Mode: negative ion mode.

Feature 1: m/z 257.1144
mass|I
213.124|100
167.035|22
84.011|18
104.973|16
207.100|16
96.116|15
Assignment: Neutral losses: CO2 to 213.124. Formula candidates: C9H22O6P- (59% of fragment height); C11H17N2O5- (48% of fragment height). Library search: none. Eluted at 1.3 min. CE 57.

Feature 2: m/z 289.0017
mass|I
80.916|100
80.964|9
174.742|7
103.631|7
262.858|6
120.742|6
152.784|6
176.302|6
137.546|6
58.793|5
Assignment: Tentative composition C10H12BrN2O3-. The selected precursor is its M+2 isotope peak. Eluted at 1.3 min. CE 57.

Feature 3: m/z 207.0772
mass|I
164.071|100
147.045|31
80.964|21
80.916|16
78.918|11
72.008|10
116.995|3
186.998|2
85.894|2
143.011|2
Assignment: [M-H]- of C10H12N2O3, probably N-carbamoylphenylalanine, NC(=O)NC(Cc1ccccc1)C(=O)O. Likely class: Carboxylic acids and derivatives. Eluted at 1.3 min. CE 57.
Chance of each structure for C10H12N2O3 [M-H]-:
N-carbamoylphenylalanine, NC(=O)NC(Cc1ccccc1)C(=O)O, p=77%
none of these, p=23%
Peak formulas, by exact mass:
m/z 72.008 C2H2NO2-
m/z 147.045 C9H7O2- (piece *C(Cc1ccccc1)C(=O)O)
m/z 164.071 C9H10NO2- (HNCO lost)

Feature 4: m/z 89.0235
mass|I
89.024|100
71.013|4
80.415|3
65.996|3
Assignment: Ion formula C3H5O3-; adduct and structure open. This scan alone may not settle the call. Eluted at 1.3 min. CE 57.

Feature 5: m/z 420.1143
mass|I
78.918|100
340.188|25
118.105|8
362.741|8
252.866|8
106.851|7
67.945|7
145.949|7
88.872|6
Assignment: Tentative composition C17H23BrN7O-. This scan alone may not settle the call. Eluted at 1.3 min. CE 57.
Peak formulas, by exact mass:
m/z 78.918 Br-
m/z 340.188 C17H22N7O- (HBr lost)

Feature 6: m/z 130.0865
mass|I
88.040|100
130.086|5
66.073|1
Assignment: Ion C6H12NO2-, likely [M-H]- of C6H13NO2; structure open. This scan alone may not settle the call. The spectrum may be mixed. Eluted at 1.3 min. CE 57.
Peak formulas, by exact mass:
m/z 88.040 C3H6NO2- (C3H6 lost)
m/z 130.086 C6H12NO2- precursor

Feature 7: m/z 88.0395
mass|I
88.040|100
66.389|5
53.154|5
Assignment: Tentative composition C3H6NO2-. Possibly formed in the source. Eluted at 1.3 min. CE 57.

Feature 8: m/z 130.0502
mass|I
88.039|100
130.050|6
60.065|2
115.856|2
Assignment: Ion C5H8NO3-, likely [M-H]- of C5H9NO3; structure open. Eluted at 1.3 min. CE 57.
Chance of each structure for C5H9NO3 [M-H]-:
N-acetylalanine, CC(=O)NC(C)C(=O)O, p=41%
2-(1-hydroxyethenylamino)propanoic acid, C=C(O)NC(C)C(=O)O, p=21%
N-Acetyl-beta-alanine, CC(=O)NCCC(=O)O, p=8%
none of these, p=30%
Peak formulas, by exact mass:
m/z 88.039 C3H6NO2- (C2H2O lost)
m/z 130.050 C5H8NO3- precursor

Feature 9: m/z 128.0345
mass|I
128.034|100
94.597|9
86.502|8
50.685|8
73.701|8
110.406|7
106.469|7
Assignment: Ion formula C5H6NO3-; adduct and structure open. This scan alone may not settle the call. Eluted at 1.4 min. CE 57.

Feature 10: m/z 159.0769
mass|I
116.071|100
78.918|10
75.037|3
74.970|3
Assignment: Ion C6H11N2O3-, likely [M-H]- of C6H12N2O3; structure open. Eluted at 1.4 min. CE 57.
Chance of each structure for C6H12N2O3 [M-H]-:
N-carbamoyl-valine, CC(C)C(NC(N)=O)C(=O)O, p=28%
none of these, p=72%
Peak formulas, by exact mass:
m/z 116.071 C5H10NO2- (HNCO lost)

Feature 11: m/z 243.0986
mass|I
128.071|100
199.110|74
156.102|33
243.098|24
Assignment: Tentative composition C10H15N2O5-. Likely class: Carboxylic acids and derivatives. Eluted at 1.4 min. CE 57.
Peak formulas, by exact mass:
m/z 128.071 C6H10NO2-
m/z 156.102 C8H14NO2- (C2HNO3 lost)
m/z 243.098 C10H15N2O5- precursor

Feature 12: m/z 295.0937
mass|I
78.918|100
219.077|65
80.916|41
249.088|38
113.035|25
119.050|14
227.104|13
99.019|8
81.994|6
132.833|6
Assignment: Tentative composition C13H15N2O6-. Eluted at 1.4 min. CE 57.
Peak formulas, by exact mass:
m/z 81.994 C3NO2-
m/z 99.019 C3H3N2O2-
m/z 113.035 C4H5N2O2-
m/z 119.050 C8H7O-
m/z 219.077 C11H11N2O3- (C2H4O3 lost)
m/z 249.088 C12H13N2O4- (CH2O2 lost)

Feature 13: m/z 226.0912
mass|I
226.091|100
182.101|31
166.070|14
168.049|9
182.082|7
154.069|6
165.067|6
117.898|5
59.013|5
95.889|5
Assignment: Tentative composition C10H13N2O4-. The selected precursor is its M+1 isotope peak. Eluted at 1.4 min. CE 57.

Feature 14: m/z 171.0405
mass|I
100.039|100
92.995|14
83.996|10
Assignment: [M-H]- of C6H8N2O4; best candidate, uncertain: hydantoin-5-propionic acid, O=C(O)CCC1NC(=O)NC1=O. Likely class: Azolidines. Eluted at 1.4 min. CE 57.
Chance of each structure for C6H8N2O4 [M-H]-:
hydantoin-5-propionic acid, O=C(O)CCC1NC(=O)NC1=O, p=68%
2-[carboxymethyl(cyanomethyl)amino]acetic acid, N#CCN(CC(=O)O)CC(=O)O, p=3%
none of these, p=29%
Peak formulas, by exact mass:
m/z 100.039 C4H6NO2- (C2HNO2 lost)

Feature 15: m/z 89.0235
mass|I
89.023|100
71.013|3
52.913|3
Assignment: Ion C3H5O3-, likely [M-H]- of C3H6O3; structure open. This scan alone may not settle the call. Eluted at 1.4 min. CE 57.
Chance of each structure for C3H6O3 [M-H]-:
Lactic acid, CC(O)C(=O)O, p=30%
Glyceraldehyde, O=CC(O)CO, p=21%
none of these, p=49%
Peak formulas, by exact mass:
m/z 71.013 C3H3O2- (H2O lost)
m/z 89.023 C3H5O3- precursor

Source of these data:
Instrument: Thermo Q Exactive HF hybrid Orbitrap
Run type: pooled QC
Sample metadata: chromatography: HILIC; ACQUITY UPLC BEH Amide (150 x 2.1mm,1.7um); material: Media; sample source: bacterial growth media; factor: Pool
Data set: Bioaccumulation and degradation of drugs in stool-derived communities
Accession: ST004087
